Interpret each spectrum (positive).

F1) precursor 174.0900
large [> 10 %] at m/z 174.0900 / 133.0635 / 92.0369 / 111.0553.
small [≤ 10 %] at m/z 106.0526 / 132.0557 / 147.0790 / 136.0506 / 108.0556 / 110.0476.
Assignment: Fragments with one fitting formula: 132.0557 C7H6N3+, 108.0556 C5H6N3+. No formula scored well. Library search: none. Retention 10.9 min.

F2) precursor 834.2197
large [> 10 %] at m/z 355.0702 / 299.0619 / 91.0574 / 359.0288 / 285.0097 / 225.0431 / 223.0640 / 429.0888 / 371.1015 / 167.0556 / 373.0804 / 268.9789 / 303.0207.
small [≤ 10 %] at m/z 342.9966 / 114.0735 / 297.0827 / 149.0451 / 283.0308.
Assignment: Likely siloxane background ion. Estimated probability 0.95. Retention 10.9 min.

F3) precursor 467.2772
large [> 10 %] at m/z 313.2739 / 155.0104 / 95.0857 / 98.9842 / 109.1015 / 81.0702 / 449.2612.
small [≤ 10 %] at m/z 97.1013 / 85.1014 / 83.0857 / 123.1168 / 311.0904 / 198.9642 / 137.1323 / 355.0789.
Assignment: Ion formula probably C22H44O8P+. Estimated probability 0.68. Retention 11.0 min.
Assigned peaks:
81.0702: C6H9+
83.0857: C6H11+
85.1014: C6H13+
95.0857: C7H11+
97.1013: C7H13+
98.9842: H4O4P+
109.1015: C8H13+
123.1168: C9H15+
137.1323: C10H17+
155.0104: C3H8O5P+
198.9642: C3H4O8P+
313.2739: C19H37O3+ (loss of C3H7O5P)

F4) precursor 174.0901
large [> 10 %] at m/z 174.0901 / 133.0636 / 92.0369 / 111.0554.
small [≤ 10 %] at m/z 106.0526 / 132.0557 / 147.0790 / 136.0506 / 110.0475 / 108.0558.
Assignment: Losses from the precursor: HCN to 147.0790. Fragments with one fitting formula: 132.0557 C7H6N3+. No formula scored well. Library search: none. Retention 11.0 min.

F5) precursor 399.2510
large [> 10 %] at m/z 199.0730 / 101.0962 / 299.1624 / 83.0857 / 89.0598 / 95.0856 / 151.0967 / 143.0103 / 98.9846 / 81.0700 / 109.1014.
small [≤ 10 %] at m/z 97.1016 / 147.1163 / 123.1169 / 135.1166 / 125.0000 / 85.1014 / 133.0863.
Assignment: Likely Tri(butoxyethyl)phosphate, CCCCOCCOP(=O)(OCCOCCCC)OCCOCCCC (C18H39O7P, [M+H]+). Estimated probability 0.86. Retention 11.0 min.
Chance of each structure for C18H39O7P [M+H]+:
Tri(butoxyethyl)phosphate, CCCCOCCOP(=O)(OCCOCCCC)OCCOCCCC 0.86
none of these 0.14
Assigned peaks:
81.0700: C6H9+
83.0857: C6H11+
85.1014: C6H13+
89.0598: C4H9O2+
95.0856: C7H11+
97.1016: C7H13+
98.9846: H4O4P+
101.0962: C6H13O+ (piece *CCOCCCC)
109.1014: C8H13+
123.1169: C9H15+
125.0000: C2H6O4P+
133.0863: C6H13O3+
135.1166: C10H15+
143.0103: C2H8O5P+
147.1163: C11H15+
151.0967: C6H15O4+
199.0730: C6H16O5P+
299.1624: C12H28O6P+ (piece *OP(=O)(OCCOCCCC)OCCOCCCC)

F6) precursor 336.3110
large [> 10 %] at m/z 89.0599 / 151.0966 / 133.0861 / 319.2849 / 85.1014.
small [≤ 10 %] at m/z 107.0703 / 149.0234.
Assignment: Likely Triethylene Glycol Monododecyl Ether, CCCCCCCCCCCCOCCOCCOCCO or a close isomer (C18H38O4, [M+NH4]+). Class: Organooxygen compounds. Estimated probability 0.72. Retention 11.0 min.
Chance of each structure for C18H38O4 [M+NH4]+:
Triethylene Glycol Monododecyl Ether, CCCCCCCCCCCCOCCOCCOCCO 0.72
2-[2-[2-(10-methylundecoxy)ethoxy]ethoxy]ethanol, CC(C)CCCCCCCCCOCCOCCOCCO 0.06
2-[2-[2-(3-methylundecoxy)ethoxy]ethoxy]ethanol, CCCCCCCCC(C)CCOCCOCCOCCO 0.05
2-[2-[2-(9-methylundecoxy)ethoxy]ethoxy]ethanol, CCC(C)CCCCCCCCOCCOCCOCCO 0.04
2-[2-[2-(5-methylundecoxy)ethoxy]ethoxy]ethanol, CCCCCCC(C)CCCCOCCOCCOCCO 0.03
none of these 0.10
Assigned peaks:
85.1014: C6H13+
107.0703: C4H11O3+
151.0966: C6H15O4+ (loss of C12H27N)
319.2849: C18H39O4+ (loss of NH3)

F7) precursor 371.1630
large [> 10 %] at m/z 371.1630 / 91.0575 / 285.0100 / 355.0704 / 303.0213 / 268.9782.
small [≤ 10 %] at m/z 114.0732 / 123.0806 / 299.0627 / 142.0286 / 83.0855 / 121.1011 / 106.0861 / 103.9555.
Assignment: Likely siloxane background ion. Estimated probability 0.95. Retention 11.0 min.

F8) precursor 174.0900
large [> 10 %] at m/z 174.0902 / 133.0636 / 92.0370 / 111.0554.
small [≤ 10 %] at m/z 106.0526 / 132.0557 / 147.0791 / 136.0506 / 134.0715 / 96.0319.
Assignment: Fragments with one fitting formula: 132.0557 C7H6N3+. No formula scored well. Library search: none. Retention 11.1 min.

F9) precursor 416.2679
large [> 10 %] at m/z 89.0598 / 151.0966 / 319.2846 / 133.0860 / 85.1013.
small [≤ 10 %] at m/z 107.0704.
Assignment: Tentatively 2-[2-(2-dodecoxyethoxy)ethoxy]ethyl hydrogen sulfate, CCCCCCCCCCCCOCCOCCOCCOS(=O)(=O)O or a related isomer (C18H38O7S, [M+NH4]+). Class: Organic sulfuric acids and derivatives. Estimated probability 0.70. Retention 11.1 min.
Chance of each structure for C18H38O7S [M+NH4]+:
2-[2-(2-dodecoxyethoxy)ethoxy]ethyl hydrogen sulfate, CCCCCCCCCCCCOCCOCCOCCOS(=O)(=O)O 0.70
none of these 0.30
Assigned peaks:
85.1013: C6H13+
89.0598: C4H9O2+
107.0704: C4H11O3+
133.0860: C6H13O3+
151.0966: C6H15O4+
319.2846: C18H39O4+ (loss of H3NO3S)

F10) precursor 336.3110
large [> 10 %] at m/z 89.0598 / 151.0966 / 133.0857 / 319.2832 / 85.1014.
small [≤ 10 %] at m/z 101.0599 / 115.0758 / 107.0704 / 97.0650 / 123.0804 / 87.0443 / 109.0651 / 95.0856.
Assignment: Likely Triethylene Glycol Monododecyl Ether, CCCCCCCCCCCCOCCOCCOCCO or a close isomer (C18H38O4, [M+NH4]+). Estimated probability 0.71. Retention 11.1 min.
Chance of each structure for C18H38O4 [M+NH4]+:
Triethylene Glycol Monododecyl Ether, CCCCCCCCCCCCOCCOCCOCCO 0.71
2-[2-[2-(10-methylundecoxy)ethoxy]ethoxy]ethanol, CC(C)CCCCCCCCCOCCOCCOCCO 0.06
2-[2-[2-(3-methylundecoxy)ethoxy]ethoxy]ethanol, CCCCCCCCC(C)CCOCCOCCOCCO 0.05
2-[2-[2-(9-methylundecoxy)ethoxy]ethoxy]ethanol, CCC(C)CCCCCCCCOCCOCCOCCO 0.04
2-[2-[2-(5-methylundecoxy)ethoxy]ethoxy]ethanol, CCCCCCC(C)CCCCOCCOCCOCCO 0.03
none of these 0.11
Assigned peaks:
85.1014: C6H13+
87.0443: C4H7O2+
95.0856: C7H11+
97.0650: C6H9O+
101.0599: C5H9O2+
107.0704: C4H11O3+
109.0651: C7H9O+
115.0758: C6H11O2+
123.0804: C8H11O+
151.0966: C6H15O4+ (loss of C12H27N)

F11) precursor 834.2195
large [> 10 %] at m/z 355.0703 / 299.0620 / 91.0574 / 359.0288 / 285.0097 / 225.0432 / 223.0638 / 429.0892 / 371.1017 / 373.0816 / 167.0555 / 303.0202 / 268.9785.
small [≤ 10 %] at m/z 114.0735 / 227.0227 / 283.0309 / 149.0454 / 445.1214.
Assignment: Likely siloxane background ion. Estimated probability 0.95. Retention 11.1 min.

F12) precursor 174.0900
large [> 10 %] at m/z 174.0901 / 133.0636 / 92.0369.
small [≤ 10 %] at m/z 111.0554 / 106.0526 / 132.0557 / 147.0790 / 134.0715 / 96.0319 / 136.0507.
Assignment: Losses from the precursor: HCN to 147.0790. Fragments with one fitting formula: 134.0715 C7H8N3+, 132.0557 C7H6N3+. No formula scored well. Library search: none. Retention 11.2 min.

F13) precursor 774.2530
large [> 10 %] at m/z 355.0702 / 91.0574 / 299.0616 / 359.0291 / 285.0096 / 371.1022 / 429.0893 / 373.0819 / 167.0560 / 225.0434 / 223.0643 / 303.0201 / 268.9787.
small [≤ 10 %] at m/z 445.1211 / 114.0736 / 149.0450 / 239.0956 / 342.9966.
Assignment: Likely siloxane background ion. Estimated probability 0.95. Retention 11.2 min.

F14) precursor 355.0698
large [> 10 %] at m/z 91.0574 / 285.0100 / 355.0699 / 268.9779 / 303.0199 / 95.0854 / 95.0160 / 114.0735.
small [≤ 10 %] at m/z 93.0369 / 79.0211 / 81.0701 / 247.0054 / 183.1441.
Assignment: Likely siloxane background ion. Estimated probability 0.95. Retention 11.2 min.

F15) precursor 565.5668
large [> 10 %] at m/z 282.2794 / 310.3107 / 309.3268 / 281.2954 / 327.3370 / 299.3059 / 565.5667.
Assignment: Likely N-[2-(hexadecanoylamino)ethyl]octadecanamide, CCCCCCCCCCCCCCCCCC(=O)NCCNC(=O)CCCCCCCCCCCCCCC or a close isomer (C36H72N2O2, [M+H]+). Estimated probability 0.73. Retention 11.3 min.
Chance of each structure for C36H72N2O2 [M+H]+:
N-[2-(hexadecanoylamino)ethyl]octadecanamide, CCCCCCCCCCCCCCCCCC(=O)NCCNC(=O)CCCCCCCCCCCCCCC 0.73
none of these 0.27
Assigned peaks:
281.2954: C18H37N2+
282.2794: C18H36NO+
299.3059: C18H39N2O+
309.3268: C20H41N2+
310.3107: C20H40NO+
327.3370: C20H43N2O+
565.5667: C36H73N2O2+ (precursor)

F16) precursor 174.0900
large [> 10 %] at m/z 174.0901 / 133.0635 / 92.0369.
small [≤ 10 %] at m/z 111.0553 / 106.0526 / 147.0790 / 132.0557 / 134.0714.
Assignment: Fragments with one fitting formula: 132.0557 C7H6N3+. No formula scored well. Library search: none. Retention 11.3 min.

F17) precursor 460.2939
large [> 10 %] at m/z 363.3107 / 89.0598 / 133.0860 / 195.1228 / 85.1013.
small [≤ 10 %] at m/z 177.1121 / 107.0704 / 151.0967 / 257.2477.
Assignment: Likely CCCCCCCCCCCCOCCOCCOCCOCCOS(=O)(=O)O or a close isomer (C20H42O8S, [M+NH4]+). Estimated probability 0.75. Retention 11.3 min.
Chance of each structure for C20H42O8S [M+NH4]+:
CCCCCCCCCCCCOCCOCCOCCOCCOS(=O)(=O)O 0.75
none of these 0.25
Assigned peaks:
85.1013: C6H13+
89.0598: C4H9O2+
107.0704: C4H11O3+
133.0860: C6H13O3+
151.0967: C6H15O4+
177.1121: C8H17O4+
195.1228: C8H19O5+
257.2477: C16H33O2+
363.3107: C20H43O5+ (loss of H3NO3S)

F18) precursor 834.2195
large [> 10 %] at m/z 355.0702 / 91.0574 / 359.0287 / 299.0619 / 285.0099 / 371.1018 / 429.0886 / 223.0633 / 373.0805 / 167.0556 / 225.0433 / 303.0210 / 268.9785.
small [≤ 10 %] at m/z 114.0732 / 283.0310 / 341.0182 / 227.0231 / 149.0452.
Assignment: Likely siloxane background ion. Estimated probability 0.95. Retention 11.3 min.

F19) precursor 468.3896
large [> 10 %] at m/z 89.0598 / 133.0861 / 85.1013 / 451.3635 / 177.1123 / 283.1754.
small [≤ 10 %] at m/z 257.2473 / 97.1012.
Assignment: Ion C24H54NO7+, likely [M+NH4]+ of C24H50O7; structure open. Estimated probability 0.82. Retention 11.4 min.
Chance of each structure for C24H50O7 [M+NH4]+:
Hexaethylene glycol monododecyl ether, CCCCCCCCCCCCOCCOCCOCCOCCOCCOCCO 0.38
CCCCCCCCCCC(C)OCCOCCOCCOCCOCCOCCO (in silico) 0.05
none of these 0.57
Assigned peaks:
85.1013: C6H13+
97.1012: C7H13+
257.2473: C16H33O2+
283.1754: C12H27O7+ (loss of C12H27N)
451.3635: C24H51O7+ (loss of NH3)

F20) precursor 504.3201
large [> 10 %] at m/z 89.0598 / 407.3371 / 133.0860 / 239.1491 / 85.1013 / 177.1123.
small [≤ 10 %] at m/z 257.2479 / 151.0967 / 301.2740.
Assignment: Likely C12-alkyl-5-ethoxy-sulfate, CCCCCCCCCCCCOCCOCCOCCOCCOCCOS(=O)(=O)O or a close isomer (C22H46O9S, [M+NH4]+). Estimated probability 0.74. Retention 11.4 min.
Chance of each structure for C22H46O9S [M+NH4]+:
C12-alkyl-5-ethoxy-sulfate, CCCCCCCCCCCCOCCOCCOCCOCCOCCOS(=O)(=O)O 0.74
none of these 0.26
Assigned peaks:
85.1013: C6H13+
89.0598: C4H9O2+
133.0860: C6H13O3+
151.0967: C6H15O4+
177.1123: C8H17O4+
239.1491: C10H23O6+
257.2479: C16H33O2+
301.2740: C18H37O3+
407.3371: C22H47O6+ (loss of H3NO3S)

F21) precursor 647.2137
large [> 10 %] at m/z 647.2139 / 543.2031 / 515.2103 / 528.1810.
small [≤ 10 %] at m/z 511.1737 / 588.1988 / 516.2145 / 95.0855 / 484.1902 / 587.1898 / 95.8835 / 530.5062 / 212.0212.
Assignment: Fragments with one fitting formula: 95.0855 C7H11+. Tentative formulas, best first: C36H31N4O8+ 0.08. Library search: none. Retention 11.5 min.

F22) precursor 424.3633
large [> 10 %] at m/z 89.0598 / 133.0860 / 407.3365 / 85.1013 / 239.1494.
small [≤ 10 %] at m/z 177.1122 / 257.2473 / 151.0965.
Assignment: Likely Laureth-5, CCCCCCCCCCCCOCCOCCOCCOCCOCCO or a close isomer (C22H46O6, [M+NH4]+). Class: Organooxygen compounds. Estimated probability 0.82. Retention 11.5 min.
Chance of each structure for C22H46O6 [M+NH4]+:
Laureth-5, CCCCCCCCCCCCOCCOCCOCCOCCOCCO 0.82
none of these 0.18
Assigned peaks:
85.1013: C6H13+
151.0965: C6H15O4+
239.1494: C10H23O6+ (loss of C12H27N)
407.3365: C22H47O6+ (loss of NH3)

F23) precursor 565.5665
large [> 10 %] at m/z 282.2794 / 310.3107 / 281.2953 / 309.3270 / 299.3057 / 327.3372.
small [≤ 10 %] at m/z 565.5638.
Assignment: Likely N-[2-(hexadecanoylamino)ethyl]octadecanamide, CCCCCCCCCCCCCCCCCC(=O)NCCNC(=O)CCCCCCCCCCCCCCC or a close isomer (C36H72N2O2, [M+H]+). Estimated probability 0.73. Retention 11.5 min.
Chance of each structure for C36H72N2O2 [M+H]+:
N-[2-(hexadecanoylamino)ethyl]octadecanamide, CCCCCCCCCCCCCCCCCC(=O)NCCNC(=O)CCCCCCCCCCCCCCC 0.73
none of these 0.27
Assigned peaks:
281.2953: C18H37N2+
282.2794: C18H36NO+
299.3057: C18H39N2O+
309.3270: C20H41N2+
310.3107: C20H40NO+
327.3372: C20H43N2O+
565.5638: C36H73N2O2+ (precursor)

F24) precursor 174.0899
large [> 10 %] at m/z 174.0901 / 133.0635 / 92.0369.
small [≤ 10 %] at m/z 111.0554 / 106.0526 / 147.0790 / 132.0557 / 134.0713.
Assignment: Losses from the precursor: HCN to 147.0790. Fragments with one fitting formula: 132.0557 C7H6N3+. No formula scored well. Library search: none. Retention 11.5 min.

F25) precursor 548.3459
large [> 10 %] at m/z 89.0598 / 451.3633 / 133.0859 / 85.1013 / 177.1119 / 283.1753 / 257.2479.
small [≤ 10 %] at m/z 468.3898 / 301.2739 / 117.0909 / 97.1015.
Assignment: Tentatively CCCCCCCCCCCCOCCOCCOCCOCCOCCOCCOS(=O)(=O)O or a related isomer (C24H50O10S, [M+NH4]+). Estimated probability 0.70. Retention 11.5 min.
Chance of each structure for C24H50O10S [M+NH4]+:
CCCCCCCCCCCCOCCOCCOCCOCCOCCOCCOS(=O)(=O)O 0.70
none of these 0.30
Assigned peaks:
85.1013: C6H13+
89.0598: C4H9O2+
97.1015: C7H13+
117.0909: C6H13O2+
133.0859: C6H13O3+
177.1119: C8H17O4+
257.2479: C16H33O2+
283.1753: C12H27O7+
301.2739: C18H37O3+
451.3633: C24H51O7+ (loss of H3NO3S)

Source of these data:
Source given for the study: environmental samples
MS platform: Q Exactive
Setting: oxycline
Method: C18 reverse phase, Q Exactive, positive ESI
Extract: solid phase extraction (PPL), methanol
Material: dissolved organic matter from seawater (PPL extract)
Study: Lab ETNP 2017 and 2018
MassIVE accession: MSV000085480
